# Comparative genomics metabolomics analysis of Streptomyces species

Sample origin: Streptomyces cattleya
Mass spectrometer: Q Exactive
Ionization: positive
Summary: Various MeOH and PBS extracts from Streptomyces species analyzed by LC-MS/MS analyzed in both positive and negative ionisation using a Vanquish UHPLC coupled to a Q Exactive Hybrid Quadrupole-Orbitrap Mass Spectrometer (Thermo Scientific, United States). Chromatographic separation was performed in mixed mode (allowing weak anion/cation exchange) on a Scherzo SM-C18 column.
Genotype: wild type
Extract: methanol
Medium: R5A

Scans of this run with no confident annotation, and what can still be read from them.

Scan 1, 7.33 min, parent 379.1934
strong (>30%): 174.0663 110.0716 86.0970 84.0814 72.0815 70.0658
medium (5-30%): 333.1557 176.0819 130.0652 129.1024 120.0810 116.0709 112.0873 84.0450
Fragments with one fitting formula: 130.0652 C9H8N+, 129.1024 C6H13N2O+, 120.0810 C8H10N+, 116.0709 C5H10NO2+, 112.0873 C5H10N3+, 110.0716 C5H8N3+, 86.0970 C5H12N+, 84.0814 C5H10N+, 84.0450 C4H6NO+.

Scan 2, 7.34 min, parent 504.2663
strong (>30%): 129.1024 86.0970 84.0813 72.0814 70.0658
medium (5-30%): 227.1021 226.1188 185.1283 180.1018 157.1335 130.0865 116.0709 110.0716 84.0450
C21H38N5O9+; most likely C21H37N5O9 as [M+H]+. No structure assigned. A better scan would help confirm this.
Assigned peaks: 70.0658 C4H8N+; 72.0814 C4H10N+; 84.0450 C4H6NO+; 84.0813 C5H10N+; 86.0970 C5H12N+; 110.0716 C5H8N3+; 116.0709 C5H10NO2+; 129.1024 C6H13N2O+; 130.0865 C6H12NO2+; 157.1335 C8H17N2O+; 180.1018 C10H14NO2+; 185.1283 C9H17N2O2+; 226.1188 C10H16N3O3+

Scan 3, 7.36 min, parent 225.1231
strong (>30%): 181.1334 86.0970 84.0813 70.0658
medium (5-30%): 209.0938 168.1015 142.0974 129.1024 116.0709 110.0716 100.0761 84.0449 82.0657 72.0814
C11H17N2O3+; most likely C11H16N2O3 as [M+H]+. No structure assigned.
Ranked candidates for C11H16N2O3 [M+H]+: O=C(O)C1CCCN1C(=O)C1CC=CCN1 (in silico) 14%; none of these 86%
Assigned peaks: 70.0658 C4H8N+; 72.0814 C4H10N+; 82.0657 C5H8N+; 84.0449 C4H6NO+; 84.0813 C5H10N+; 86.0970 C5H12N+; 100.0761 C5H10NO+; 116.0709 C5H10NO2+; 129.1024 C6H13N2O+; 168.1015 C9H14NO2+; 181.1334 C10H17N2O+

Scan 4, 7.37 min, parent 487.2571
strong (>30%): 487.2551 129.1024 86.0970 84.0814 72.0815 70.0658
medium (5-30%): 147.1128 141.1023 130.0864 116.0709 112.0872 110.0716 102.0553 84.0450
Fragments with one fitting formula: 147.1128 C6H15N2O2+, 141.1023 C7H13N2O+, 130.0864 C6H12NO2+, 129.1024 C6H13N2O+, 116.0709 C5H10NO2+, 112.0872 C5H10N3+, 110.0716 C5H8N3+, 102.0553 C4H8NO2+, 86.0970 C5H12N+, 84.0814 C5H10N+, 84.0450 C4H6NO+.

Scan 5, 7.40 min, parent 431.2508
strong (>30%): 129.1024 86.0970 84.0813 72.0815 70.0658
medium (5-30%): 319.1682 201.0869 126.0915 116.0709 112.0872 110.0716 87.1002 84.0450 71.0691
Fragments with one fitting formula: 129.1024 C6H13N2O+, 126.0915 C7H12NO+, 116.0709 C5H10NO2+, 112.0872 C5H10N3+, 110.0716 C5H8N3+, 86.0970 C5H12N+, 84.0813 C5H10N+, 84.0450 C4H6NO+.

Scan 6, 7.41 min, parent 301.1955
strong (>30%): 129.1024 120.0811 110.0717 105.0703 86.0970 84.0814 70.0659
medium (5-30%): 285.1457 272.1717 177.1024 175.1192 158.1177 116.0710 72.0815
Fragments with one fitting formula: 158.1177 C8H16NO2+, 129.1024 C6H13N2O+, 116.0710 C5H10NO2+, 105.0703 C8H9+, 86.0970 C5H12N+, 84.0814 C5H10N+.

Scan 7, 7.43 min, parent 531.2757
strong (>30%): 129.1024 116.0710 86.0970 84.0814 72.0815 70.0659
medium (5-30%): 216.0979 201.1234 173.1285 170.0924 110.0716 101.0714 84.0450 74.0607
C22H39N6O9+; most likely C22H38N6O9 as [M+H]+. No structure assigned. A better scan would help confirm this.
Assigned peaks: 70.0659 C4H8N+; 72.0815 C4H10N+; 74.0607 C3H8NO+; 84.0450 C4H6NO+; 84.0814 C5H10N+; 86.0970 C5H12N+; 101.0714 C4H9N2O+; 110.0716 C5H8N3+; 116.0710 C5H10NO2+; 129.1024 C6H13N2O+; 170.0924 C7H12N3O2+; 173.1285 C8H17N2O2+; 201.1234 C9H17N2O3+; 216.0979 C8H14N3O4+

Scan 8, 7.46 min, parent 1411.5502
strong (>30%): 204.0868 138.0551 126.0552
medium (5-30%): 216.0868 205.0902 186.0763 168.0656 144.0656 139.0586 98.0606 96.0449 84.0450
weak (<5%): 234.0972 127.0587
Fragments with one fitting formula: 168.0656 C8H10NO3+, 144.0656 C6H10NO3+, 138.0551 C7H8NO2+, 126.0552 C6H8NO2+, 98.0606 C5H8NO+, 96.0449 C5H6NO+, 84.0450 C4H6NO+.

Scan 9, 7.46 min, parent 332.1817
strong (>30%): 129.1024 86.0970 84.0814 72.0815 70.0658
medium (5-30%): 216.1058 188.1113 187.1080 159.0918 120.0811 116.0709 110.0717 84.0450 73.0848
Tentative composition C14H26N3O6+.
Assigned peaks: 70.0658 C4H8N+; 72.0815 C4H10N+; 84.0450 C4H6NO+; 84.0814 C5H10N+; 86.0970 C5H12N+; 110.0717 C5H8N3+; 116.0709 C5H10NO2+; 120.0811 C8H10N+; 129.1024 C6H13N2O+; 159.0918 C10H11N2+; 187.1080 C8H15N2O3+

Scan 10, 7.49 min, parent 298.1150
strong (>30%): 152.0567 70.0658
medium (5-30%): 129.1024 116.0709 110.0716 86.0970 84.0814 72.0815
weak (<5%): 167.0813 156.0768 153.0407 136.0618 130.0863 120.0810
Tentative composition C11H16N5O5+. The call may need more than this one scan.
Assigned peaks: 70.0658 C4H8N+; 72.0815 C4H10N+; 84.0814 C5H10N+; 86.0970 C5H12N+; 110.0716 C5H8N3+; 116.0709 C5H10NO2+; 120.0810 C8H10N+; 129.1024 C6H13N2O+; 152.0567 C5H6N5O+

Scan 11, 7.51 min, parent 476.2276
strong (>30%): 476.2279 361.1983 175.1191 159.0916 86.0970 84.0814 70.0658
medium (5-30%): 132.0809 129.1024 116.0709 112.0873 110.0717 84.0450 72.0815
Fragments with one fitting formula: 159.0916 C10H11N2+, 132.0809 C9H10N+, 129.1024 C6H13N2O+, 116.0709 C5H10NO2+, 112.0873 C5H10N3+, 110.0717 C5H8N3+, 86.0970 C5H12N+, 84.0814 C5H10N+, 84.0450 C4H6NO+.

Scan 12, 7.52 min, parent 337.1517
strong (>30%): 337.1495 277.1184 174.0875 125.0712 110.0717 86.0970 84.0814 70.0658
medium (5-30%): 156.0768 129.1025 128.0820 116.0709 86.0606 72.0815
Fragments with one fitting formula: 174.0875 C6H12N3O3+, 156.0768 C6H10N3O2+, 129.1025 C6H13N2O+, 128.0820 C5H10N3O+, 125.0712 C6H9N2O+, 116.0709 C5H10NO2+, 110.0717 C5H8N3+, 86.0970 C5H12N+, 86.0606 C4H8NO+, 84.0814 C5H10N+.

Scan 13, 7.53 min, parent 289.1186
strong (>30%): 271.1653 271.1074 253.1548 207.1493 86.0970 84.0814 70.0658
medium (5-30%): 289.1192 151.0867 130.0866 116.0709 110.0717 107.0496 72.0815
C15H17N2O4+; most likely C15H16N2O4 as [M+H]+. No structure assigned. A better scan would help confirm this.
Assigned peaks: 70.0658 C4H8N+; 72.0815 C4H10N+; 84.0814 C5H10N+; 86.0970 C5H12N+; 107.0496 C7H7O+; 116.0709 C5H10NO2+; 130.0866 C6H12NO2+; 151.0867 C8H11N2O+; 271.1074 C15H15N2O3+; 289.1192 precursor

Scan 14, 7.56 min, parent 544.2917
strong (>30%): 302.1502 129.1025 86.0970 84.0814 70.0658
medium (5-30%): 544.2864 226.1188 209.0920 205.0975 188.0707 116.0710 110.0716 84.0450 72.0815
Tentative composition C31H38N5O4+.
Assigned peaks: 70.0658 C4H8N+; 72.0815 C4H10N+; 84.0450 C4H6NO+; 84.0814 C5H10N+; 86.0970 C5H12N+; 110.0716 C5H8N3+; 116.0710 C5H10NO2+; 129.1025 C6H13N2O+; 188.0707 C11H10NO2+; 205.0975 C11H13N2O2+; 209.0920 C10H13N2O3+; 226.1188 C10H16N3O3+; 302.1502 C16H20N3O3+; 544.2864 precursor

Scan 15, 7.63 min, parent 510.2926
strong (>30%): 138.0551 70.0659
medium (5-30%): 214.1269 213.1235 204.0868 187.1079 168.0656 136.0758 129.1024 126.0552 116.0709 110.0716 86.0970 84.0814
Fragments with one fitting formula: 168.0656 C8H10NO3+, 138.0551 C7H8NO2+, 136.0758 C8H10NO+, 129.1024 C6H13N2O+, 126.0552 C6H8NO2+, 116.0709 C5H10NO2+, 110.0716 C5H8N3+, 86.0970 C5H12N+, 84.0814 C5H10N+.
